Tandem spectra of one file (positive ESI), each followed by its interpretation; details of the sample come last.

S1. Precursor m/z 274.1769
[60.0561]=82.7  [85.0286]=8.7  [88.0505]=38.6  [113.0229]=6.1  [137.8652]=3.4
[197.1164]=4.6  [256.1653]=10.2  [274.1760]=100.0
Best ion formula, uncertain: C12H24N3O4+. This ion alone may not settle the call. Eluted at 2.4 min.
Annotated peaks: 85.0286 C4H5O2+ | 113.0229 C5H5O3+ | 197.1164 C11H17O3+ (loss of CH7N3O) | 256.1653 C12H22N3O3+ (loss of H2O) | 274.1760 C12H24N3O4+ (precursor)

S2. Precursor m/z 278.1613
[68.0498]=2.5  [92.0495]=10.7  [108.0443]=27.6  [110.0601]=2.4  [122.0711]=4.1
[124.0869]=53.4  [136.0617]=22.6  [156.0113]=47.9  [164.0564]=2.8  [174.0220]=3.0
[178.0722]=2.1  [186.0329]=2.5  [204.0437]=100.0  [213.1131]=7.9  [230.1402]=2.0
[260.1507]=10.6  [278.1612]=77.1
Precursor loses H2O to 260.1507. Low-mass fragments fit 136.0617 C5H6N5+, 124.0869 C6H10N3+, 92.0495 C6H6N+. Commonly read as 136.0617 (protonated adenine), though other structures fit. Eluted at 2.4 min.

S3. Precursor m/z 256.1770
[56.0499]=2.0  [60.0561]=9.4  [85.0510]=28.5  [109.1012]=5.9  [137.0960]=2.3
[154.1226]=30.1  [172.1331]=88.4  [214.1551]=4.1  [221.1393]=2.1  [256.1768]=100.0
Low-mass fragments fit 109.1012 C8H13+. Eluted at 2.4 min.

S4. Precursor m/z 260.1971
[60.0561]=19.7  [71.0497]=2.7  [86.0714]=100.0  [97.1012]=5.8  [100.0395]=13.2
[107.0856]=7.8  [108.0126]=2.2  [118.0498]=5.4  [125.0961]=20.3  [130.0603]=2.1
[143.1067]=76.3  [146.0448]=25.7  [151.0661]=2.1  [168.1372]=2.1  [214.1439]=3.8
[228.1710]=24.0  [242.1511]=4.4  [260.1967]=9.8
Best ion formula, uncertain: C12H26N3O3+. Eluted at 2.4 min.
Annotated peaks: 86.0714 C3H8N3+ | 97.1012 C7H13+ | 100.0395 C4H6NO2+ | 107.0856 C8H11+ | 118.0498 C4H8NO3+ | 125.0961 C8H13O+ | 143.1067 C8H15O2+ | 228.1710 C11H22N3O2+ (loss of CH4O) | 260.1967 C12H26N3O3+ (precursor)

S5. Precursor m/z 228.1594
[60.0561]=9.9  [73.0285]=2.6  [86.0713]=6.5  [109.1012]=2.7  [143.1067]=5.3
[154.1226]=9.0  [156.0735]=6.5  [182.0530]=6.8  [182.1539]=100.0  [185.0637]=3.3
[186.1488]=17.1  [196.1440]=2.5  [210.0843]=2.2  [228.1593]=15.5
C12H22NO3+; most likely C12H21NO3 as [M+H]+. No structure assigned. Class: Carboxylic acids and derivatives. Eluted at 2.4 min.
Annotated peaks: 143.1067 C8H15O2+ (loss of C4H7NO) | 154.1226 C9H16NO+ (loss of C3H6O2) | 182.1539 C11H20NO+ (loss of CH2O2) | 186.1488 C10H20NO2+ (loss of C2H2O) | 228.1593 C12H22NO3+ (precursor)

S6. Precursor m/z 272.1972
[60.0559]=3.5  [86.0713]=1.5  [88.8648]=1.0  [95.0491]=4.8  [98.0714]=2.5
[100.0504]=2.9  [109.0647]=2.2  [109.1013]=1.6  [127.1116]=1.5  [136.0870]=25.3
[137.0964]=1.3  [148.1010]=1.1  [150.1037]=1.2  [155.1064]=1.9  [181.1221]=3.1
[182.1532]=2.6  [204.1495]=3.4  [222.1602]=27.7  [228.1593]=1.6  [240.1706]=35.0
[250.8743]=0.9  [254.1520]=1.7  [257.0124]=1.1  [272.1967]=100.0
Precursor loses CH4O to 240.1706. Low-mass fragments fit 155.1064 C9H15O2+, 109.0647 C7H9O+, 100.0504 C3H6N3O+, 98.0714 C4H8N3+, 95.0491 C6H7O+. Ranked ion formulas (unconfirmed): C13H26N3O3+ 0.40. Eluted at 2.4 min.

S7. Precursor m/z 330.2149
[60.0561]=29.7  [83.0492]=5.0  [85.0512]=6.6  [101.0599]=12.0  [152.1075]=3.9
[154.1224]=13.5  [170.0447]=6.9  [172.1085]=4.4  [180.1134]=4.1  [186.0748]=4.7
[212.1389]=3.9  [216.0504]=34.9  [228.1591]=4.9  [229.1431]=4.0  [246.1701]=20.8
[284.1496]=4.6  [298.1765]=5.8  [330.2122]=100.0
Low-mass fragments fit 172.1085 C7H14N3O2+, 154.1224 C9H16NO+, 101.0599 C5H9O2+, 83.0492 C5H7O+. Eluted at 2.4 min.

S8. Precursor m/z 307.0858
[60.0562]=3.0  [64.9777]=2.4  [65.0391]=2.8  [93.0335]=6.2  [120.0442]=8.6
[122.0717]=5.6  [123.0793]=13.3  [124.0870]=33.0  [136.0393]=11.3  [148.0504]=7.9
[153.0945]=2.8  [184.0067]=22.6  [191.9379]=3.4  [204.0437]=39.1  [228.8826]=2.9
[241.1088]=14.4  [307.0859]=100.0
[M+H]+ of C13H14N4O3S, probably Cc1cc(C)nc(NS(=O)(=O)c2ccc(NC=O)cc2)n1. Class: Benzene and substituted derivatives. Eluted at 2.4 min.
Annotated peaks: 65.0391 C5H5+ | 93.0335 C6H5O+ | 120.0442 C7H6NO+ | 122.0717 C6H8N3+ | 123.0793 C6H9N3+• | 124.0870 C6H10N3+ | 136.0393 C7H6NO2+ | 148.0504 C7H6N3O+ | 184.0067 C7H6NO3S+ | 204.0437 C6H10N3O3S+ | 241.1088 C13H13N4O+ (loss of H2O2S) | 307.0859 C13H15N4O3S+ (precursor)
Ranked candidates for C13H14N4O3S [M+H]+: Cc1cc(C)nc(NS(=O)(=O)c2ccc(NC=O)cc2)n1 0.72 | other 0.28

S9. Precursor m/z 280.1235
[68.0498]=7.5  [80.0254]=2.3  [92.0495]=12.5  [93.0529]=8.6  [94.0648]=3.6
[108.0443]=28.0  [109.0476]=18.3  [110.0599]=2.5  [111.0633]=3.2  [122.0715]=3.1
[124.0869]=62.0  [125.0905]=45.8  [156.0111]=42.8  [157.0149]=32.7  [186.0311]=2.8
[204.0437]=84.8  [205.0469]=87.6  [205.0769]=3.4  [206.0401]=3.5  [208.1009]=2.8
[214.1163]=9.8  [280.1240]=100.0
Low-mass fragments fit 124.0869 C6H10N3+, 68.0498 C4H6N+. Eluted at 2.4 min.

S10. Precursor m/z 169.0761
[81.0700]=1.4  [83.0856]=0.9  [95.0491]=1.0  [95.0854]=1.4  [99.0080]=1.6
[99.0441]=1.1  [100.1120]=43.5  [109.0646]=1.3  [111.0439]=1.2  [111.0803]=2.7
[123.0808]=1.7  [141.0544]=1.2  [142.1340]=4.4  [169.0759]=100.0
Best ion formula, uncertain: C11H9N2+. This ion alone may not settle the call. Eluted at 2.4 min.

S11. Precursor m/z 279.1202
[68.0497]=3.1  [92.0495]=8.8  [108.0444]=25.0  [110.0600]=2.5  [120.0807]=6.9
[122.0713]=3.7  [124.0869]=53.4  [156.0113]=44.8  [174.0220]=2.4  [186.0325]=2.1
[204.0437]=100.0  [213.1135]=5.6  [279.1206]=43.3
Ion formula C13H20NaO5+; adduct and structure open. This ion alone may not settle the call. Eluted at 2.5 min.

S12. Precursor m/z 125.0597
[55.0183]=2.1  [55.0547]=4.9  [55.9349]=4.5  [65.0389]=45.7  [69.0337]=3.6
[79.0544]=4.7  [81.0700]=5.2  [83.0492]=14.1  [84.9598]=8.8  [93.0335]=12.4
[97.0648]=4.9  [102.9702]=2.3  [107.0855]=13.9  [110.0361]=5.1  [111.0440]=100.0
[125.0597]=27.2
[M+H]+ of C7H8O2, probably Guaiacol, COc1ccccc1O. Class: Phenols. Eluted at 2.5 min.
Annotated peaks: 55.0547 C4H7+ (loss of C3H2O2) | 65.0389 C5H5+ (loss of C2H4O2) | 79.0544 C6H7+ (loss of CH2O2) | 81.0700 C6H9+ (loss of CO2) | 83.0492 C5H7O+ (loss of C2H2O) | 93.0335 C6H5O+ (loss of CH4O) | 97.0648 C6H9O+ (loss of CO) | 111.0440 C6H7O2+ (loss of CH2) | 125.0597 C7H9O2+ (precursor)
Ranked candidates for C7H8O2 [M+H]+: Guaiacol, COc1ccccc1O 0.84 | methyl cyclopenta-1,4-diene-1-carboxylate, COC(=O)C1=CCC=C1 0.06 | other 0.10

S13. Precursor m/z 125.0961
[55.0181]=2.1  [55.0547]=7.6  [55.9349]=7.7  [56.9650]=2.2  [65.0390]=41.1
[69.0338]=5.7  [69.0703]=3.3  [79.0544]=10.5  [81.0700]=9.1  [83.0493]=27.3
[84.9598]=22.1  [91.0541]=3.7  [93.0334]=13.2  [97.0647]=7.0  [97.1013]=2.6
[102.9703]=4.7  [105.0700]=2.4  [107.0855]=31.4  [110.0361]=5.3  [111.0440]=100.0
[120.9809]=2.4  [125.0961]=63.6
Ion formula C8H13O+; adduct and structure open. Eluted at 2.5 min.

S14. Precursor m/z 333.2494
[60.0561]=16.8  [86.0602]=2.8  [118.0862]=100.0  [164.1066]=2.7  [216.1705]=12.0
Best ion formula, uncertain: C15H33N4O4+. This ion alone may not settle the call. Eluted at 2.5 min.
Annotated peaks: 118.0862 C5H12NO2+ | 216.1705 C10H22N3O2+

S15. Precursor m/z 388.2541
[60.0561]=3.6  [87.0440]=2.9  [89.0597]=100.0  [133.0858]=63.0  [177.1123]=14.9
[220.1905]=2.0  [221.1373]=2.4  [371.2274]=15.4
[M+NH4]+ of C16H34O9, probably Octaethylene glycol, OCCOCCOCCOCCOCCOCCOCCOCCO. Class: Organooxygen compounds. Eluted at 2.5 min.
Annotated peaks: 89.0597 C4H9O2+ | 133.0858 C6H13O3+ | 177.1123 C8H17O4+ | 371.2274 C16H35O9+ (loss of NH3)
Ranked candidates for C16H34O9 [M+NH4]+: Octaethylene glycol, OCCOCCOCCOCCOCCOCCOCCOCCO 0.90 | other 0.10

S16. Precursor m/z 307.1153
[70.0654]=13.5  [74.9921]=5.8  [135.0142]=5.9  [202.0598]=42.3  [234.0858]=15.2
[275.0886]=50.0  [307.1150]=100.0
Precursor loses CH4O to 275.0886. Low-mass fragments fit 70.0654 C4H8N+. Commonly read as 70.0654 (proline immonium), though other structures fit. Eluted at 2.5 min.

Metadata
Source given for the study: environmental samples
MS platform: Q Exactive
Study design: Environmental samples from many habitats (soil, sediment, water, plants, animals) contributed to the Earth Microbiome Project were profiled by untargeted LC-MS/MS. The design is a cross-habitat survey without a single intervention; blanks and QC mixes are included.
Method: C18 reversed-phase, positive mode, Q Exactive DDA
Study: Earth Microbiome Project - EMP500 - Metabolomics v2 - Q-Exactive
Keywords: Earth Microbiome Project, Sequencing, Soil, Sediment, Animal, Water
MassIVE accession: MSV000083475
